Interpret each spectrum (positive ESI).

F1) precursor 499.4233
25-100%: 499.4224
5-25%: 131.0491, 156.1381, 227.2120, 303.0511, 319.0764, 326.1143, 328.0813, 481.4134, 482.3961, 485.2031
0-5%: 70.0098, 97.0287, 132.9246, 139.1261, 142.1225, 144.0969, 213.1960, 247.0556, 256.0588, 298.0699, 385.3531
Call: C27H55N4O4+; most likely C27H54N4O4 as [M+H]+. No structure assigned. A better scan would help confirm this. Estimated probability 0.70. Observed at 305 s.
Assigned peaks: m/z 97.0287 C5H5O2+; m/z 131.0491 C9H7O+; m/z 142.1225 C8H16NO+; m/z 156.1381 C9H18NO+; m/z 213.1960 C12H25N2O+; m/z 227.2120 C13H27N2O+; m/z 385.3531 C21H45N4O2+; m/z 481.4134 C27H53N4O3+ (loss of H2O); m/z 482.3961 C27H52N3O4+ (loss of NH3); m/z 499.4224 precursor

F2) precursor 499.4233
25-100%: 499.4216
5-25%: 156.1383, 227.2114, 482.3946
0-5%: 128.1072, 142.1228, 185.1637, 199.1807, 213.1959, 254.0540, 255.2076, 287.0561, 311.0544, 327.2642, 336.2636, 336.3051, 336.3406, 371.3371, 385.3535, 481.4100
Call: C27H55N4O4+; most likely C27H54N4O4 as [M+H]+. No structure assigned. Estimated probability 0.82. Observed at 298 s.
Assigned peaks: m/z 128.1072 C7H14NO+; m/z 142.1228 C8H16NO+; m/z 156.1383 C9H18NO+; m/z 199.1807 C11H23N2O+; m/z 213.1959 C12H25N2O+; m/z 227.2114 C13H27N2O+; m/z 255.2076 C14H27N2O2+; m/z 327.2642 C18H35N2O3+; m/z 371.3371 C20H43N4O2+; m/z 385.3535 C21H45N4O2+; m/z 481.4100 C27H53N4O3+ (loss of H2O); m/z 482.3946 C27H52N3O4+ (loss of NH3); m/z 499.4216 precursor

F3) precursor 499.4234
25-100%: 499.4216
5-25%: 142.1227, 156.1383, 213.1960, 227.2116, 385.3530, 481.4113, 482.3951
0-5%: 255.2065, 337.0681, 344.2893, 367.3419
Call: C27H55N4O4+; most likely C27H54N4O4 as [M+H]+. No structure assigned. Estimated probability 0.84. Observed at 301 s.
Assigned peaks: m/z 142.1227 C8H16NO+; m/z 156.1383 C9H18NO+; m/z 213.1960 C12H25N2O+; m/z 227.2116 C13H27N2O+; m/z 255.2065 C14H27N2O2+; m/z 367.3419 C21H43N4O+; m/z 385.3530 C21H45N4O2+; m/z 481.4113 C27H53N4O3+ (loss of H2O); m/z 482.3951 C27H52N3O4+ (loss of NH3); m/z 499.4216 precursor

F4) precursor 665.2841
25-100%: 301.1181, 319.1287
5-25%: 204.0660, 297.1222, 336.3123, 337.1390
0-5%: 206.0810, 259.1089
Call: C34H41N4O10+; most likely C34H40N4O10 as [M+H]+. No structure assigned. A better scan would help confirm this. Estimated probability 0.80. Observed at 294 s.
Assigned peaks: m/z 204.0660 C11H10NO3+; m/z 206.0810 C11H12NO3+; m/z 259.1089 C14H15N2O3+; m/z 297.1222 C17H17N2O3+; m/z 301.1181 C16H17N2O4+; m/z 319.1287 C16H19N2O5+; m/z 337.1390 C16H21N2O6+

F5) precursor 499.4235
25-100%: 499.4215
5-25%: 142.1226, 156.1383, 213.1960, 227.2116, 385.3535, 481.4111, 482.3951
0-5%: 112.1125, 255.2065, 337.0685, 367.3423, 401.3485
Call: C27H55N4O4+; most likely C27H54N4O4 as [M+H]+. No structure assigned. Class: Fatty Acyls. Estimated probability 0.84. Observed at 302 s.
Assigned peaks: m/z 112.1125 C7H14N+; m/z 142.1226 C8H16NO+; m/z 156.1383 C9H18NO+; m/z 213.1960 C12H25N2O+; m/z 227.2116 C13H27N2O+; m/z 255.2065 C14H27N2O2+; m/z 367.3423 C21H43N4O+; m/z 385.3535 C21H45N4O2+; m/z 401.3485 C21H45N4O3+ (loss of C6H10O); m/z 481.4111 C27H53N4O3+ (loss of H2O); m/z 482.3951 C27H52N3O4+ (loss of NH3); m/z 499.4215 precursor

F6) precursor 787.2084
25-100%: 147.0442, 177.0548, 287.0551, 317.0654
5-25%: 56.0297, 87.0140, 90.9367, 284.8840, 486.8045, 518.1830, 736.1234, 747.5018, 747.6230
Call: Best ion formula, uncertain: C37H39O19+. A better scan would help confirm this. Estimated probability 0.65. Observed at 290 s.
Chance of each structure for C37H38O19 [M+H]+: 0.15 COc1cc(C=CC(=O)OCC2OC(Oc3c(-c4ccc(O)cc4)oc4cc(OC5OC(CO)C(O)C(O)C5O)cc(O)c4c3=O)C(O)C(O)C2O)ccc1O; 0.85 something else
Assigned peaks: m/z 147.0442 C9H7O2+; m/z 177.0548 C10H9O3+; m/z 287.0551 C15H11O6+; m/z 317.0654 C16H13O7+

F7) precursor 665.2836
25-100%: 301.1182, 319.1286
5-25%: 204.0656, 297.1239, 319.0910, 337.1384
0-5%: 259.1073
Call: Best ion formula, uncertain: C34H41N4O10+. A better scan would help confirm this. Estimated probability 0.86. Observed at 295 s.
Assigned peaks: m/z 204.0656 C11H10NO3+; m/z 259.1073 C14H15N2O3+; m/z 297.1239 C17H17N2O3+; m/z 301.1182 C16H17N2O4+; m/z 319.1286 C16H19N2O5+; m/z 337.1384 C16H21N2O6+

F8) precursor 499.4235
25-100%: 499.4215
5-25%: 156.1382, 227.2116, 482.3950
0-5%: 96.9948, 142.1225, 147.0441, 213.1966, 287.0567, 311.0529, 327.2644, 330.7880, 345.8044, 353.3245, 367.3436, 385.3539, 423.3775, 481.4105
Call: C27H55N4O4+; most likely C27H54N4O4 as [M+H]+. No structure assigned. Estimated probability 0.82. Observed at 299 s.
Assigned peaks: m/z 142.1225 C8H16NO+; m/z 147.0441 C9H7O2+; m/z 156.1382 C9H18NO+; m/z 213.1966 C12H25N2O+; m/z 227.2116 C13H27N2O+; m/z 327.2644 C18H35N2O3+; m/z 367.3436 C21H43N4O+; m/z 385.3539 C21H45N4O2+; m/z 481.4105 C27H53N4O3+ (loss of H2O); m/z 482.3950 C27H52N3O4+ (loss of NH3); m/z 499.4215 precursor

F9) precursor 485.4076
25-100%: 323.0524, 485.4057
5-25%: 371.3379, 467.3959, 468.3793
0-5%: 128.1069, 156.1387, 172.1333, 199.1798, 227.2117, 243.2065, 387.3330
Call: Precursor loses H2O to 467.3959. Low-mass fragments fit 156.1387 C9H18NO+. Observed at 295 s.

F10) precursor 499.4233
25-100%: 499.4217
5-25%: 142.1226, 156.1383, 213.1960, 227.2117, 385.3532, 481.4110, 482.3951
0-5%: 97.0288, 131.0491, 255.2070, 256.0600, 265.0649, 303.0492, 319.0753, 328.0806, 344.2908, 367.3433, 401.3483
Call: C27H55N4O4+; most likely C27H54N4O4 as [M+H]+. No structure assigned. Estimated probability 0.84. Observed at 303 s.
Assigned peaks: m/z 97.0288 C5H5O2+; m/z 131.0491 C9H7O+; m/z 142.1226 C8H16NO+; m/z 156.1383 C9H18NO+; m/z 213.1960 C12H25N2O+; m/z 227.2117 C13H27N2O+; m/z 255.2070 C14H27N2O2+; m/z 344.2908 C18H38N3O3+; m/z 367.3433 C21H43N4O+; m/z 385.3532 C21H45N4O2+; m/z 401.3483 C21H45N4O3+ (loss of C6H10O); m/z 481.4110 C27H53N4O3+ (loss of H2O); m/z 482.3951 C27H52N3O4+ (loss of NH3); m/z 499.4217 precursor

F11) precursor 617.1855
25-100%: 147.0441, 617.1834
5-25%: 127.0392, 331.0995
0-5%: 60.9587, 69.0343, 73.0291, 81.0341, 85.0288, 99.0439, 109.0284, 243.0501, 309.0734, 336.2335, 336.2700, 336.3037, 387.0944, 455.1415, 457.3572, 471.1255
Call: C28H34NaO14+; most likely C28H34O14 as [M+Na]+. No structure assigned. This ion alone may not settle the call. Estimated probability 0.71. Observed at 285 s.
Assigned peaks: m/z 69.0343 C4H5O+; m/z 73.0291 C3H5O2+; m/z 81.0341 C5H5O+; m/z 85.0288 C4H5O2+; m/z 99.0439 C5H7O2+; m/z 109.0284 C6H5O2+; m/z 127.0392 C6H7O3+; m/z 147.0441 C9H7O2+; m/z 243.0501 C10H11O7+; m/z 309.0734 C16H14NaO5+; m/z 331.0995 C12H20NaO9+; m/z 387.0944 C16H19O11+; m/z 455.1415 C17H27O14+; m/z 471.1255 C22H24NaO10+; m/z 617.1834 precursor

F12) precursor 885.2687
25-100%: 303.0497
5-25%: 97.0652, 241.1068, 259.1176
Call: Best ion formula, uncertain: C39H49O23+. Estimated probability 0.64. Observed at 300 s.
Assigned peaks: m/z 97.0652 C6H9O+; m/z 241.1068 C12H17O5+; m/z 259.1176 C12H19O6+; m/z 303.0497 C15H11O7+

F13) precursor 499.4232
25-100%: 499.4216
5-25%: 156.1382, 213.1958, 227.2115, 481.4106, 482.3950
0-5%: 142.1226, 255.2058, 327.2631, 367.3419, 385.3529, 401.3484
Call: C27H55N4O4+; most likely C27H54N4O4 as [M+H]+. No structure assigned. Estimated probability 0.84. Observed at 300 s.
Assigned peaks: m/z 142.1226 C8H16NO+; m/z 156.1382 C9H18NO+; m/z 213.1958 C12H25N2O+; m/z 227.2115 C13H27N2O+; m/z 255.2058 C14H27N2O2+; m/z 327.2631 C18H35N2O3+; m/z 367.3419 C21H43N4O+; m/z 385.3529 C21H45N4O2+; m/z 401.3484 C21H45N4O3+ (loss of C6H10O); m/z 481.4106 C27H53N4O3+ (loss of H2O); m/z 482.3950 C27H52N3O4+ (loss of NH3); m/z 499.4216 precursor

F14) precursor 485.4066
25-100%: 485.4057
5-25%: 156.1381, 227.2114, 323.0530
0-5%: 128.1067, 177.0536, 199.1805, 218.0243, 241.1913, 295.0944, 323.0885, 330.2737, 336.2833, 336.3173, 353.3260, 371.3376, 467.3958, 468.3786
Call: C26H53N4O4+; most likely C26H52N4O4 as [M+H]+. No structure assigned. Estimated probability 0.92. Observed at 284 s.
Assigned peaks: m/z 128.1067 C7H14NO+; m/z 156.1381 C9H18NO+; m/z 199.1805 C11H23N2O+; m/z 227.2114 C13H27N2O+; m/z 241.1913 C13H25N2O2+; m/z 330.2737 C17H36N3O3+; m/z 371.3376 C20H43N4O2+; m/z 467.3958 C26H51N4O3+ (loss of H2O); m/z 468.3786 C26H50N3O4+ (loss of NH3); m/z 485.4057 precursor

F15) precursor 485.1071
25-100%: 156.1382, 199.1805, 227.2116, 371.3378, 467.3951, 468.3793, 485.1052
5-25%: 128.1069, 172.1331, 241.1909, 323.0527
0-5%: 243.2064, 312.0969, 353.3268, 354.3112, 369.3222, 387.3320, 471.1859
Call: Best ion formula, uncertain: C24H21O11+. A better scan would help confirm this. Observed at 297 s.

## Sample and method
Sample origin: Lathyrus oleraceus
MS platform: Orbitrap Fusion
Setting: botanical garden, adult live plants
Project: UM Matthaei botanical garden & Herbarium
